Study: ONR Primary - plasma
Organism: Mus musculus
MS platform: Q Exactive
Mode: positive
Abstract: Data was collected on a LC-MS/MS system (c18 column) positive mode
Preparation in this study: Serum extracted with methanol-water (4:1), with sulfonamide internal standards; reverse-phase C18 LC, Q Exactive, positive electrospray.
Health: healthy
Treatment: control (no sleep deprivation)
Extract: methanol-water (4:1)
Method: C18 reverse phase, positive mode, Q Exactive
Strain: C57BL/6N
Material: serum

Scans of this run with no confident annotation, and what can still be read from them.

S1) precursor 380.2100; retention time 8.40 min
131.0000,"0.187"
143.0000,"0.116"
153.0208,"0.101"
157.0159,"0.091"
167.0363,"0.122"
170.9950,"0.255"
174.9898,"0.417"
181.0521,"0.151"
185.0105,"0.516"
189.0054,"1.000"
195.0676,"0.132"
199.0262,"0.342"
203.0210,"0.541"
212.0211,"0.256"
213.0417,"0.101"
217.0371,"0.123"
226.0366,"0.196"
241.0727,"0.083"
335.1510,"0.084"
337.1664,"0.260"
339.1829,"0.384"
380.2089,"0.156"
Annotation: Reads as metal adduct ion. Confidence 0.87.

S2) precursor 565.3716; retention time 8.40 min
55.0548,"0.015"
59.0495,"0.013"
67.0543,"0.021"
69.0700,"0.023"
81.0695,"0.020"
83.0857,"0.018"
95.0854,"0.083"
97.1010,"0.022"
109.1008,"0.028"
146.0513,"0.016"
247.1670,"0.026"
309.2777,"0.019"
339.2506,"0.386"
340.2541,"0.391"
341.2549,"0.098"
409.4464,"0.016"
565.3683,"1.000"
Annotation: Tentative composition C30H54NaO8+. This ion alone may not settle the call.

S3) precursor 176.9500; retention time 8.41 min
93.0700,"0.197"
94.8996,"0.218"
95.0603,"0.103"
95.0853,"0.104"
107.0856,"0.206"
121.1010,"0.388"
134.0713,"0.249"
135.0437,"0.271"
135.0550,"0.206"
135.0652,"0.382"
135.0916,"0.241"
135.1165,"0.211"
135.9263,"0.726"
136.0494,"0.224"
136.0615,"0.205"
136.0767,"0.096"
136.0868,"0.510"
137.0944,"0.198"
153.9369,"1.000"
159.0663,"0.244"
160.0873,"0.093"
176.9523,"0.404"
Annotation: No confident formula. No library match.

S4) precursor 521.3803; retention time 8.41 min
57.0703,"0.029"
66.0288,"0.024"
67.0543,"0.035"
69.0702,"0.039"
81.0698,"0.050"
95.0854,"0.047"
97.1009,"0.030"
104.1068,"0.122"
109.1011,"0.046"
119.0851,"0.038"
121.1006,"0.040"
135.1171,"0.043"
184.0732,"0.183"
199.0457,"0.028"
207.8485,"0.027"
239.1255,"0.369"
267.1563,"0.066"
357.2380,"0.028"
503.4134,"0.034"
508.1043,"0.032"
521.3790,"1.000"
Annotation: By mass alone: 135.1171 C10H15+, 121.1006 C9H13+, 119.0851 C9H11+, 109.1011 C8H13+, 104.1068 C5H14NO+, 97.1009 C7H13+, 95.0854 C7H11+, 81.0698 C6H9+, 69.0702 C5H9+, 67.0543 C5H7+, 57.0703 C4H9+. Commonly read as 104.1068 (choline), though other structures fit. No confident formula. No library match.

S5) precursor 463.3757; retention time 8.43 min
55.0546,"0.032" <C4H7+>
67.0546,"0.053" <C5H7+>
69.0701,"0.036" <C5H9+>
71.0861,"0.050" <C5H11+>
81.0700,"0.181" <C6H9+>
83.0857,"0.037" <C6H11+>
95.0852,"0.221" <C7H11+>
97.1012,"0.035" <C7H13+>
105.0702,"0.029" <C8H9+>
107.0853,"0.038" <C8H11+>
109.1011,"0.133" <C8H13+>
111.1169,"0.045" <C8H15+>
121.1012,"0.034" <C9H13+>
123.1168,"0.041" <C9H15+>
133.1014,"0.031" <C10H13+>
135.1163,"0.039" <C10H15+>
159.1175,"0.027" <C12H15+>
236.1887,"0.027"
277.1853,"0.027"
291.7700,"0.030"
445.4075,"0.101"
463.3768,"1.000" <precursor>
Annotation: Tentative composition C29H51O4+. This spectrum alone may not be enough to confirm it. Confidence 0.55.

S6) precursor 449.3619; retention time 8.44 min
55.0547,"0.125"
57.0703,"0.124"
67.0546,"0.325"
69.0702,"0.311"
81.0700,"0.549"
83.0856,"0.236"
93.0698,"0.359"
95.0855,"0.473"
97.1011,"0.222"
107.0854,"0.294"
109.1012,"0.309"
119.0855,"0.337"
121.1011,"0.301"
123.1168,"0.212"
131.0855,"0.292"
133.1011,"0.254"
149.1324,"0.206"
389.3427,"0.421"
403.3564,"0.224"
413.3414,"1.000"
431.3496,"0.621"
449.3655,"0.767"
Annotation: Precursor loses 2 H2O to 413.3414, CH2O2 to 403.3564. By mass alone: 149.1324 C11H17+, 133.1011 C10H13+, 131.0855 C10H11+, 123.1168 C9H15+, 121.1011 C9H13+, 119.0855 C9H11+, 109.1012 C8H13+, 107.0854 C8H11+, 97.1011 C7H13+, 95.0855 C7H11+, 93.0698 C7H9+, 83.0856 C6H11+, 81.0700 C6H9+, 69.0702 C5H9+, 67.0546 C5H7+, 57.0703 C4H9+, 55.0547 C4H7+. No confident formula. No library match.

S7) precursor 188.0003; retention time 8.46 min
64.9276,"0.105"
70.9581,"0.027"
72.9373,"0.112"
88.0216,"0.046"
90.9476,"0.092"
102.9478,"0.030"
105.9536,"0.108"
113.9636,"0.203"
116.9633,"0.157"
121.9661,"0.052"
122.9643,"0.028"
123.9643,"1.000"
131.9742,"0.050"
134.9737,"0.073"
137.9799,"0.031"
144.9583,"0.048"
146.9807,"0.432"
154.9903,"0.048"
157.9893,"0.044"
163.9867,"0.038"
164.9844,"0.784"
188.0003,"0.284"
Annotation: Reads as inorganic or metal-containing ion. Confidence 0.80.

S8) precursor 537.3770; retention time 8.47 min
57.0701,"0.019" <C4H9+>
59.0494,"0.015" <C3H7O+>
69.0701,"0.022" <C5H9+>
71.0855,"0.017" <C5H11+>
81.0698,"0.033" <C6H9+>
83.0855,"0.018" <C6H11+>
95.0855,"0.026" <C7H11+>
125.0590,"0.019" <C7H9O2+>
142.9384,"0.031"
174.9897,"0.016"
181.0518,"0.022"
189.0056,"0.034"
203.0223,"0.015"
225.1095,"0.177" <C10H18NaO4+>
282.2793,"0.016"
283.1203,"0.019"
335.2550,"0.130" <C19H36NaO3+>
353.1976,"0.017"
389.3421,"0.059" <C26H45O2+>
455.2680,"0.023"
496.2938,"0.108"
537.3755,"1.000" <precursor>
Annotation: C29H54NaO7+; most likely C29H54O7 as [M+Na]+. No structure assigned. Confidence 0.92.
Chance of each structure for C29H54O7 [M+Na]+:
  CCCCCCCCC(O)C(CCCCCCCC(=O)OC)OC(=O)CCCCCCCCC(=O)O: 9%
  not listed: 91%
